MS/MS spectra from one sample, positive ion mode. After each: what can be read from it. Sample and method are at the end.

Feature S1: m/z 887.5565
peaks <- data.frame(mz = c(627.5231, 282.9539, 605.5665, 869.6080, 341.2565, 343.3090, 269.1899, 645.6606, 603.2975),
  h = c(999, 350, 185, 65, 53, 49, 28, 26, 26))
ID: Likely formula C47H83O13P ([M+H]+, ion C47H84O13P+). Observed at 32.7 min.

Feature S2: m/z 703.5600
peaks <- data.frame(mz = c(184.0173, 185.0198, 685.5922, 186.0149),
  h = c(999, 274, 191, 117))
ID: Best ion formula, uncertain: C39H78N2O6P+. The selected precursor is its M+2 isotope peak. Observed at 32.8 min.

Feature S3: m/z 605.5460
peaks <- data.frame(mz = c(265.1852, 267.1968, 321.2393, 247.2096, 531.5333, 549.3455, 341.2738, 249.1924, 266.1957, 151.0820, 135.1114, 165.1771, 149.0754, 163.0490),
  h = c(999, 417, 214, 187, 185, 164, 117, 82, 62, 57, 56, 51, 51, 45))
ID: Composition C39H73O4+; not identified further. A better scan would help confirm this. Observed at 32.8 min.

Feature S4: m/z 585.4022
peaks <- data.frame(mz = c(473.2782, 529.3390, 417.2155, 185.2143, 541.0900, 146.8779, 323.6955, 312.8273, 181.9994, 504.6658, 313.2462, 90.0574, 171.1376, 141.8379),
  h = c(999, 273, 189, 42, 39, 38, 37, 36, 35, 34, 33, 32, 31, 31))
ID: Best ion formula, uncertain: C36H58O4P+. Observed at 32.9 min.
Annotated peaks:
- 529.3390 C32H50O4P+ (loss of C4H8)
- 473.2782 C28H42O4P+ (loss of C8H16)
- 417.2155 C24H34O4P+ (loss of C12H24)

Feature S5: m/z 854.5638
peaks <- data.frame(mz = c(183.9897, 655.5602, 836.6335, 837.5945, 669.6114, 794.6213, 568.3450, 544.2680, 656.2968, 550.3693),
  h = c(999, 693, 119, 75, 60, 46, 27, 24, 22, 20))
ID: Best ion formula, uncertain: C50H81NO8P+. A better scan would help confirm this. Observed at 32.9 min.
Annotated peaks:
- 655.5602 C43H75O4+ (loss of C7H6NO4P)
- 183.9897 C7H5O4P+•

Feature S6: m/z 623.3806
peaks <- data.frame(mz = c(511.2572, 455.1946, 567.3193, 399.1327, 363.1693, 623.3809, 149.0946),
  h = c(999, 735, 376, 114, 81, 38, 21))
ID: Neutral losses: C4H8 to 567.3193. Candidate ion formulas, none certain: C38H56O5P+ 0.33. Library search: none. Observed at 33.0 min.

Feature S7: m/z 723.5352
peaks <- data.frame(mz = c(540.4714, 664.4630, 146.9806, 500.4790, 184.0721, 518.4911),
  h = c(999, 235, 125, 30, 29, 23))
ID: A weak lead: SM 34:2;O2, C39H77N2O6P, [M+Na]+. Observed at 33.1 min.
Annotated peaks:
- 664.4630 C36H68NNaO6P+ (loss of C3H9N)
- 146.9806 C2H5NaO4P+

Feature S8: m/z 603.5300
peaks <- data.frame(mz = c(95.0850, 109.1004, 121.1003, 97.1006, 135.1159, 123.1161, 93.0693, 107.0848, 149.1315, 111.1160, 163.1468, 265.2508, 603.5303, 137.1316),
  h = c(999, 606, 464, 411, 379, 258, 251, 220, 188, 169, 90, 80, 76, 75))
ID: Likely formula C39H72O5 ([M+H-H2O]+, ion C39H71O4+). Observed at 33.1 min.
Annotated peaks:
- 603.5303 precursor
- 265.2508 C18H33O+
- 163.1468 C12H19+
- 149.1315 C11H17+
- 137.1316 C10H17+
- 135.1159 C10H15+
- 123.1161 C9H15+
- 121.1003 C9H13+
- 111.1160 C8H15+
- 109.1004 C8H13+
- 107.0848 C8H11+
- 97.1006 C7H13+
- 95.0850 C7H11+
- 93.0693 C7H9+

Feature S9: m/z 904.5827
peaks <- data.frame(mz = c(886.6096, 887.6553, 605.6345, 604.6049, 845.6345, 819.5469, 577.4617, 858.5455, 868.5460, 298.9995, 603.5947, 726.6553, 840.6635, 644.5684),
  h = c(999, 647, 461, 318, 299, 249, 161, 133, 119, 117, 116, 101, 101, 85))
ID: Best ion formula, uncertain: C47H87NO13P+. Observed at 33.3 min.

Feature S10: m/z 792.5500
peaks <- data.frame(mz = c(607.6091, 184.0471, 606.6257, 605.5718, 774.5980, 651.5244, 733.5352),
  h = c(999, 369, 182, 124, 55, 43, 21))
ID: Best ion formula, uncertain: C45H79NO8P+. A better scan would help confirm this. Observed at 33.4 min.

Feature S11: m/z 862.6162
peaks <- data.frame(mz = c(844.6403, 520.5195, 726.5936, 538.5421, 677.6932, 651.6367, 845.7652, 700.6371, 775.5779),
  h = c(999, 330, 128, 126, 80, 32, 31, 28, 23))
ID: Best ion formula, uncertain: C46H88NO13+. A better scan would help confirm this. Much of the strong signal is not assigned to this ion. Observed at 33.5 min.

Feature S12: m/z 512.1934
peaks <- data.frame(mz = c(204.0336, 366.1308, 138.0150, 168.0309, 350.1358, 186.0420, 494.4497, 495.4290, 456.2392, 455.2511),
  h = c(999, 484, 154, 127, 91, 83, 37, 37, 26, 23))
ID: Tentatively globo-H, CC(=O)NC1C(O)OC(CO)C(O)C1OC1OC(CO)C(O)C(O)C1OC1OC(C)C(O)C(O)C1O or a related isomer (C20H35NO15, [M+H-H2O]+). A better scan would help confirm this. Observed at 33.5 min.
Annotated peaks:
- 204.0336 C3H10NO9+
Chance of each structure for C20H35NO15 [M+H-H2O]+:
- globo-H, CC(=O)NC1C(O)OC(CO)C(O)C1OC1OC(CO)C(O)C(O)C1OC1OC(C)C(O)C(O)C1O (28%)
- Glycan Le-X Trisaccharide, CC(=O)NC1C(O)OC(CO)C(OC2OC(CO)C(O)C(O)C2O)C1OC1OC(C)C(O)C(O)C1O (7%)
- Glycan Le-A Trisaccharide, CC(=O)NC1C(O)OC(CO)C(OC2OC(C)C(O)C(O)C2O)C1OC1OC(CO)C(O)C(O)C1O (5%)
- not listed (60%)

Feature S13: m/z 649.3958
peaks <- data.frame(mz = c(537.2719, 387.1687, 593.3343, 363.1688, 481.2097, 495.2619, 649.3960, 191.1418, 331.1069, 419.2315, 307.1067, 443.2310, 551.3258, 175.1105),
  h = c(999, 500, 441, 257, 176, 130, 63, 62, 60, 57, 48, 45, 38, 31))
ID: Neutral losses: C4H8 to 593.3343. Candidate ion formulas, none certain: C40H58O5P+ 0.42. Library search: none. Observed at 33.6 min.

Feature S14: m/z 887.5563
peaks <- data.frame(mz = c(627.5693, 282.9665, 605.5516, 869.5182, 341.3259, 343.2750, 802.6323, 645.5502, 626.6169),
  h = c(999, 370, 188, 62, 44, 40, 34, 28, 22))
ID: A weak lead: PI 38:4, C47H83O13P, [M+H]+. A better scan would help confirm this. Observed at 33.8 min.
Annotated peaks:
- 627.5693 C42H75O3+
- 282.9665 C3H8O13P+

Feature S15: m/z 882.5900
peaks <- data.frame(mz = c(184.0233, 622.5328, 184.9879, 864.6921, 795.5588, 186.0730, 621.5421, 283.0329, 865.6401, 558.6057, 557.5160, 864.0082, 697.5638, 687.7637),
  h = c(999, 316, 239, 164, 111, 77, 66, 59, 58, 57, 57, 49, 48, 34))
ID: Best ion formula, uncertain: C52H85NO8P+. A better scan would help confirm this. Observed at 33.8 min.
Annotated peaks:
- 697.5638 C45H78O3P+ (loss of C7H7NO5)
- 621.5421 C39H73O5+
- 283.0329 C12H12O6P+
- 184.0233 C7H6NO5+

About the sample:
Organism or sample type: Homo sapiens
Acquired on: LTQ Orbitrap Velos
Preparation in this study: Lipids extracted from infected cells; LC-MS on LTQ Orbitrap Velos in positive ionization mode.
Treatment: mock infection
Time: 0 h post-infection
Material: cells
Strain: 2B4
Method: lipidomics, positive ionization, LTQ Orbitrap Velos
Dose: MOI 5
Data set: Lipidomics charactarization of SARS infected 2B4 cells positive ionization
